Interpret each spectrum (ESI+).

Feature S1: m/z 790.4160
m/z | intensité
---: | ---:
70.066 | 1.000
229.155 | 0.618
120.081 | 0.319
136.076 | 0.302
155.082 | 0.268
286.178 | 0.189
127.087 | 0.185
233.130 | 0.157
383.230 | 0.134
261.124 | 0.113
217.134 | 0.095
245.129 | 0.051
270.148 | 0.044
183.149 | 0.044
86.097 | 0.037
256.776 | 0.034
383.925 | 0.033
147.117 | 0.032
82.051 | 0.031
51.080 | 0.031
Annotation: Tentatively CCC(C)C(NC(=O)C1CCCN1C(=O)CNC(=O)C1CCCN1C(=O)C(Cc1ccccc1)NC(=O)C1CCCN1C(=O)C(N)Cc1ccc(O)cc1)C(=O)O or a related isomer (C41H55N7O9, [M+H]+). Retention time: 353 s.
Chance of each structure for C41H55N7O9 [M+H]+: CCC(C)C(NC(=O)C1CCCN1C(=O)CNC(=O)C1CCCN1C(=O)C(Cc1ccccc1)NC(=O)C1CCCN1C(=O)C(N)Cc1ccc(O)cc1)C(=O)O, p=70% | CC(C)CC(NC(=O)C1CCCN1C(=O)CNC(=O)C1CCCN1C(=O)C(Cc1ccccc1)NC(=O)C1CCCN1C(=O)C(N)Cc1ccc(O)cc1)C(=O)O (in silico), p=3% | none of these, p=27%
Annotated peaks: 70.066 C4H8N+ | 120.081 C8H10N+ | 127.087 C6H11N2O+ | 136.076 C8H10NO+ | 155.082 C7H11N2O2+ | 183.149 C10H19N2O+ | 217.134 C13H17N2O+ | 229.155 C11H21N2O3+ | 233.130 C13H17N2O2+ | 245.129 C14H17N2O2+ | 261.124 C14H17N2O3+

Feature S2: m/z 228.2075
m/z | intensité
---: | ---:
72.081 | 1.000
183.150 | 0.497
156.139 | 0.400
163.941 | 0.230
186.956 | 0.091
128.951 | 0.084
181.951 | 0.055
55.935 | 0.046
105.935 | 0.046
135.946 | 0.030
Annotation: Tentative composition C12H26N3O+. Retention time: 344 s.
Annotated peaks: 72.081 C4H10N+ (loss of C8H16N2O) | 156.139 C9H18NO+ (loss of C3H8N2) | 183.150 C10H19N2O+ (loss of C2H7N)

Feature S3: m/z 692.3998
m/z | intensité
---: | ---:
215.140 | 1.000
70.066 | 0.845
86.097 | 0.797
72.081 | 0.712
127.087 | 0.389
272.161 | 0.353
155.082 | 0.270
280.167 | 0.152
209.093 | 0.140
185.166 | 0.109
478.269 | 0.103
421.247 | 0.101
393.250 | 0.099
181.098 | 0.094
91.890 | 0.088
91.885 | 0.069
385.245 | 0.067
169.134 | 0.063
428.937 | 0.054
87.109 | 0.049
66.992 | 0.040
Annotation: Likely formula C33H53N7O9 ([M+H]+, ion C33H54N7O9+). Likely class: Polypeptides. Retention time: 364 s.
Chance of each structure: CC(C)CC(NC(=O)C(NC(=O)C1CCCN1C(=O)C1CCC(=O)N1)C(C)C)C(=O)NCC(=O)N1CCCC1C(=O)NC(C(=O)O)C(C)C as [M+H]+ (in silico), p=11% | CC(C)CC(NC(=O)C(NC(=O)C1CCCN1C(=O)C(N)CCC(=O)O)C(C)C)C(=O)NCC(=O)N1CCCC1C(=O)NC(C(=O)O)C(C)C as [M+H-H2O]+, p=3% | CCC(C)C(NC(=O)C(NC(=O)C1CCCN1C(=O)C1CCC(=O)N1)C(C)C)C(=O)NCC(=O)N1CCCC1C(=O)NC(C(=O)O)C(C)C as [M+H]+ (in silico), p=3% | none of these, p=83%
Annotated peaks: 70.066 C4H8N+ | 72.081 C4H10N+ | 86.097 C5H12N+ | 127.087 C6H11N2O+ | 155.082 C7H11N2O2+ | 169.134 C9H17N2O+ | 181.098 C9H13N2O2+ | 185.166 C10H21N2O+ | 209.093 C10H13N2O3+ | 215.140 C10H19N2O3+ | 272.161 C12H22N3O4+ | 280.167 C14H22N3O3+

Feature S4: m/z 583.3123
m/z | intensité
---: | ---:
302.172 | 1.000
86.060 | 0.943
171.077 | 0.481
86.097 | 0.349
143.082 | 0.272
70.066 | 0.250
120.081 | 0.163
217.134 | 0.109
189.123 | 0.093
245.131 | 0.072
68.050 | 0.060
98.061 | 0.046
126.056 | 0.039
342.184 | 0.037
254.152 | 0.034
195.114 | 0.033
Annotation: Tentative composition C26H43N6O9+. This scan alone may not settle the call. Retention time: 346 s.
Annotated peaks: 68.050 C4H6N+ | 70.066 C4H8N+ | 86.060 C4H8NO+ | 86.097 C5H12N+ | 98.061 C5H8NO+ | 120.081 C8H10N+ | 143.082 C6H11N2O2+ | 171.077 C7H11N2O3+ | 189.123 C8H17N2O3+ | 217.134 C13H17N2O+ | 302.172 C13H24N3O5+

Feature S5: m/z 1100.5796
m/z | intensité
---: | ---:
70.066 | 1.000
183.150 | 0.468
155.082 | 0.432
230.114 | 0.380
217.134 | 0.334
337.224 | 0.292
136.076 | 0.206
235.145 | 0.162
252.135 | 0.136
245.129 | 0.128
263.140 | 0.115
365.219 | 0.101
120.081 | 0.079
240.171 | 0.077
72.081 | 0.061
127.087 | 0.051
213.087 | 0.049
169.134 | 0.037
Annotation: Tentatively CCC(C)C(NC(=O)C1CCCN1C(=O)CNC(=O)C1CCCN1C(=O)C(Cc1ccccc1)NC(=O)C1CCCN1C(=O)C(Cc1ccc(O)cc1)NC(=O)C(N)C(C)C)C(=O)N1CCCC1C(=O)NC(CC(N)=O)C(=O)O or a related isomer (C55H77N11O13, [M+H]+). Retention time: 351 s.
Chance of each structure for C55H77N11O13 [M+H]+: CCC(C)C(NC(=O)C1CCCN1C(=O)CNC(=O)C1CCCN1C(=O)C(Cc1ccccc1)NC(=O)C1CCCN1C(=O)C(Cc1ccc(O)cc1)NC(=O)C(N)C(C)C)C(=O)N1CCCC1C(=O)NC(CC(N)=O)C(=O)O, p=56% | none of these, p=44%
Annotated peaks: 70.066 C4H8N+ | 72.081 C4H10N+ | 120.081 C8H10N+ | 127.087 C6H11N2O+ | 136.076 C8H10NO+ | 155.082 C7H11N2O2+ | 183.150 C10H19N2O+ | 213.087 C9H13N2O4+ | 217.134 C13H17N2O+ | 230.114 C9H16N3O4+ | 235.145 C13H19N2O2+ | 240.171 C12H22N3O2+ | 245.129 C14H17N2O2+ | 252.135 C12H18N3O3+ | 263.140 C14H19N2O3+

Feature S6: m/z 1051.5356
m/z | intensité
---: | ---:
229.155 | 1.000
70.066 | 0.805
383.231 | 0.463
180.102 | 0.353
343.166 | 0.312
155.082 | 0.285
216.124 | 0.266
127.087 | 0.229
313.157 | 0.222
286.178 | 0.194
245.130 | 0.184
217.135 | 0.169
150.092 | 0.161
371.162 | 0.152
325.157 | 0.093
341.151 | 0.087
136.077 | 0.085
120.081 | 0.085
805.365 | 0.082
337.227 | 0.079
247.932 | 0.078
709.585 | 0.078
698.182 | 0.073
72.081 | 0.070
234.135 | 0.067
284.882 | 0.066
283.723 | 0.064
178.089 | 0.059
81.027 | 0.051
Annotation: Likely formula C52H74N8O15 ([M+H]+, ion C52H75N8O15+). Likely class: Carboxylic acids and derivatives. Retention time: 362 s.
Annotated peaks: 70.066 C4H8N+ | 72.081 C4H10N+ | 120.081 C8H10N+ | 127.087 C6H11N2O+ | 136.077 C8H10NO+ | 150.092 C9H12NO+ | 155.082 C7H11N2O2+ | 180.102 C10H14NO2+ | 217.135 C13H17N2O+ | 229.155 C11H21N2O3+ | 245.130 C14H17N2O2+ | 313.157 C18H21N2O3+ | 325.157 C8H21N8O6+ | 698.182 C32H32N3O15+

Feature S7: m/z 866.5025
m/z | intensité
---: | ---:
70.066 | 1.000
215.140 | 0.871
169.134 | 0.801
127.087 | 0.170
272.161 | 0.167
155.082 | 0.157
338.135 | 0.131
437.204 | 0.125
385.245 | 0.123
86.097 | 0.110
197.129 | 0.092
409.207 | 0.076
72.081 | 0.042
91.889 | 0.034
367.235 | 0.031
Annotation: Small ions: 169.134 C9H17N2O+, 127.087 C6H11N2O+, 86.097 C5H12N+, 70.066 C4H8N+. Retention time: 360 s.

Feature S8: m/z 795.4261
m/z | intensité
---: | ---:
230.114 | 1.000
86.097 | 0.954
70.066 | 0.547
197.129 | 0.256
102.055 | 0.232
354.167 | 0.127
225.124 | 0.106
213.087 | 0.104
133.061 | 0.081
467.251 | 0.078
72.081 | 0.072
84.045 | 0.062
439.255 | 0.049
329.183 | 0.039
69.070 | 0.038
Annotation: Likely formula C36H58N8O12 ([M+H]+, ion C36H59N8O12+). Retention time: 361 s.
Annotated peaks: 70.066 C4H8N+ | 72.081 C4H10N+ | 84.045 C4H6NO+ | 86.097 C5H12N+ | 102.055 C4H8NO2+ | 133.061 C4H9N2O3+ | 197.129 C10H17N2O2+ | 213.087 C9H13N2O4+ | 225.124 C11H17N2O3+ | 230.114 C9H16N3O4+

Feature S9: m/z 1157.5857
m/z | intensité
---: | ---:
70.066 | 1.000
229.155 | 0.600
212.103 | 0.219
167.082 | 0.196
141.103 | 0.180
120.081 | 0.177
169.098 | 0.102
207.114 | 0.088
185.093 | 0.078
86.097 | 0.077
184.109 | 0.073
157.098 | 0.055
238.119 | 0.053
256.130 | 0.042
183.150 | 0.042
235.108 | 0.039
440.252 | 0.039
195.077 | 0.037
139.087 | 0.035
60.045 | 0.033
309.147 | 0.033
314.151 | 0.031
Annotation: Tentative composition C53H81N12O17+. Retention time: 350 s.
Annotated peaks: 70.066 C4H8N+ | 86.097 C5H12N+ | 120.081 C8H10N+ | 141.103 C7H13N2O+ | 157.098 C7H13N2O2+ | 167.082 C8H11N2O2+ | 169.098 C8H13N2O2+ | 183.150 C10H19N2O+ | 184.109 C8H14N3O2+ | 185.093 C8H13N2O3+ | 207.114 C11H15N2O2+ | 212.103 C9H14N3O3+ | 229.155 C11H21N2O3+ | 238.119 C11H16N3O3+

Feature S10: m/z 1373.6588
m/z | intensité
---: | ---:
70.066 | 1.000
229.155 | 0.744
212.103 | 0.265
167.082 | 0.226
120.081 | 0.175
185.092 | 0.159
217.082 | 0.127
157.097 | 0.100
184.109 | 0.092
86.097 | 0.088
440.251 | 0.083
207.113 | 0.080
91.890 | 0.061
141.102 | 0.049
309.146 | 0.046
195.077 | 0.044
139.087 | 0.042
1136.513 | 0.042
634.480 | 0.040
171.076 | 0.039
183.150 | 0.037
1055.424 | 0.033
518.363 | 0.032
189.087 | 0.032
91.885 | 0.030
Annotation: Small ions: 120.081 C8H10N+, 86.097 C5H12N+, 70.066 C4H8N+. Retention time: 361 s.

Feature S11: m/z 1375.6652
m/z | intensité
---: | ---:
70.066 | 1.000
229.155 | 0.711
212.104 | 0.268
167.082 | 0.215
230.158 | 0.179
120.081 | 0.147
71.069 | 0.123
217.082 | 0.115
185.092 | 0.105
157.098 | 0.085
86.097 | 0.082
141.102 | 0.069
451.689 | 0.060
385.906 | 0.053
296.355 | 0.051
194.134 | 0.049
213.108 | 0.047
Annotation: Small ions: 167.082 C8H11N2O2+, 157.098 C7H13N2O2+, 120.081 C8H10N+, 86.097 C5H12N+, 70.066 C4H8N+. Retention time: 360 s.

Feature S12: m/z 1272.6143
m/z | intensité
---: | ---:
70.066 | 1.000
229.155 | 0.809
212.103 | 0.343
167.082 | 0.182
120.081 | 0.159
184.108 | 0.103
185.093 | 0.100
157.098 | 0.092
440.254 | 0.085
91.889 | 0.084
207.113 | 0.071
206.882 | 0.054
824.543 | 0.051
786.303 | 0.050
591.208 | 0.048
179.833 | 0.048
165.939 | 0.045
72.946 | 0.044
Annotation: Small ions: 167.082 C8H11N2O2+, 157.098 C7H13N2O2+, 120.081 C8H10N+, 70.066 C4H8N+. Retention time: 366 s.

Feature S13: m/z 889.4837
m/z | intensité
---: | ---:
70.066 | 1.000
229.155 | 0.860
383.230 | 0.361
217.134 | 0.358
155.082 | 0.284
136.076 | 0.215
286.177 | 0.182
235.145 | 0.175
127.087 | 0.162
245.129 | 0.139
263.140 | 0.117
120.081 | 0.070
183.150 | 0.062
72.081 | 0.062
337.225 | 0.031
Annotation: Tentatively CCC(C)C(NC(=O)C1CCCN1C(=O)CNC(=O)C1CCCN1C(=O)C(Cc1ccccc1)NC(=O)C1CCCN1C(=O)C(Cc1ccc(O)cc1)NC(=O)C(N)C(C)C)C(=O)O or a related isomer (C46H64N8O10, [M+H]+). Retention time: 373 s.
Chance of each structure for C46H64N8O10 [M+H]+: CCC(C)C(NC(=O)C1CCCN1C(=O)CNC(=O)C1CCCN1C(=O)C(Cc1ccccc1)NC(=O)C1CCCN1C(=O)C(Cc1ccc(O)cc1)NC(=O)C(N)C(C)C)C(=O)O, p=23% | CCC(C)C(NC(=O)C1CCCN1C(=O)CNC(=O)C1CCCN1C(=O)C(Cc1ccccc1)NC(=O)C1CCCN1C(=O)C(NC(=O)C(N)Cc1ccc(O)cc1)C(C)C)C(=O)O (in silico), p=3% | none of these, p=74%
Annotated peaks: 70.066 C4H8N+ | 72.081 C4H10N+ | 120.081 C8H10N+ | 127.087 C6H11N2O+ | 136.076 C8H10NO+ | 155.082 C7H11N2O2+ | 183.150 C10H19N2O+ | 217.134 C13H17N2O+ | 229.155 C11H21N2O3+ | 235.145 C13H19N2O2+ | 245.129 C14H17N2O2+ | 263.140 C14H19N2O3+

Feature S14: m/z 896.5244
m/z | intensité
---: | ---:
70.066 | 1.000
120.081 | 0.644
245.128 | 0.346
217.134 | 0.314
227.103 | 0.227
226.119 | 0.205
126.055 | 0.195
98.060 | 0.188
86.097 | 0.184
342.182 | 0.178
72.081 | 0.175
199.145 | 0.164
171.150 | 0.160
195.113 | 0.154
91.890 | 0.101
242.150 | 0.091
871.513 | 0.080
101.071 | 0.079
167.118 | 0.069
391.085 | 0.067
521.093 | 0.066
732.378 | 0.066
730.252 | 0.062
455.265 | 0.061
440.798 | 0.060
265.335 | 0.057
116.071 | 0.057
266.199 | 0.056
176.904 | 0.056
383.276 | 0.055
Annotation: Likely formula C45H69N9O10 ([M+H]+, ion C45H70N9O10+). Retention time: 352 s.
Annotated peaks: 70.066 C4H8N+ | 72.081 C4H10N+ | 86.097 C5H12N+ | 98.060 C5H8NO+ | 101.071 C4H9N2O+ | 116.071 C5H10NO2+ | 120.081 C8H10N+ | 126.055 C6H8NO2+ | 167.118 C9H15N2O+ | 171.150 C9H19N2O+ | 195.113 C10H15N2O2+ | 199.145 C10H19N2O2+ | 217.134 C13H17N2O+ | 226.119 C10H16N3O3+ | 242.150 C11H20N3O3+ | 245.128 C14H17N2O2+ | 266.199 C13H24N5O+ | 342.182 C19H24N3O3+

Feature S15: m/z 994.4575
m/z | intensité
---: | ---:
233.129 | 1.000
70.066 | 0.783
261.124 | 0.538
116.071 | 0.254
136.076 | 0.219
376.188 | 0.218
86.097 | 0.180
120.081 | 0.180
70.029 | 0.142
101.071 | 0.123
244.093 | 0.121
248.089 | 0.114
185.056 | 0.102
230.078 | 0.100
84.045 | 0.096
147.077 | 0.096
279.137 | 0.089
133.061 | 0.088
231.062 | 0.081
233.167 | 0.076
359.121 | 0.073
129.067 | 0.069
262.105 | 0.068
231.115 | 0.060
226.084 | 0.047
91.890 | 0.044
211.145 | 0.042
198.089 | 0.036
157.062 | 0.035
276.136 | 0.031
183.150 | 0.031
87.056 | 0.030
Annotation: Small ions: 147.077 C5H11N2O3+, 136.076 C8H10NO+, 120.081 C8H10N+, 116.071 C5H10NO2+, 101.071 C4H9N2O+, 86.097 C5H12N+, 84.045 C4H6NO+, 70.066 C4H8N+, 70.029 C3H4NO+. Retention time: 369 s.

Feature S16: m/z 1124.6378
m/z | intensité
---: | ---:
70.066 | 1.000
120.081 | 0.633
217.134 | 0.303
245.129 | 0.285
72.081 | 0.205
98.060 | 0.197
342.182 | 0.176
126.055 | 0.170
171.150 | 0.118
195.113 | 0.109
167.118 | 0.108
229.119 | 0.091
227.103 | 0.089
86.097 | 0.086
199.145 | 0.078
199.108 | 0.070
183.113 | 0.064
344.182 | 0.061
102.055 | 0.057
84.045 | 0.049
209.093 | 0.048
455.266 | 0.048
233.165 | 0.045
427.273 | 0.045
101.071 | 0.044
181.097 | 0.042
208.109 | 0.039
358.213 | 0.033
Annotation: Small ions: 167.118 C9H15N2O+, 126.055 C6H8NO2+, 120.081 C8H10N+, 102.055 C4H8NO2+, 98.060 C5H8NO+, 86.097 C5H12N+, 72.081 C4H10N+, 70.066 C4H8N+. Retention time: 372 s.

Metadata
Sample origin: Bacteroides thetaiotaomicron
Mass spectrometer: Q Exactive
Preparation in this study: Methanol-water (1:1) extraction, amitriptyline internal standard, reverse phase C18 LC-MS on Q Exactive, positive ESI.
Sample: extract: methanol-water (1:1); time: 24 h; material: culture supernatant; method: C18 reverse phase, positive ESI, Q Exactive; dose: 20 uL; medium: diluted BHI; setting: anaerobic; treatment: IQ; strain: VPI-5482
Title: Bacteroides thetaiotaomicron
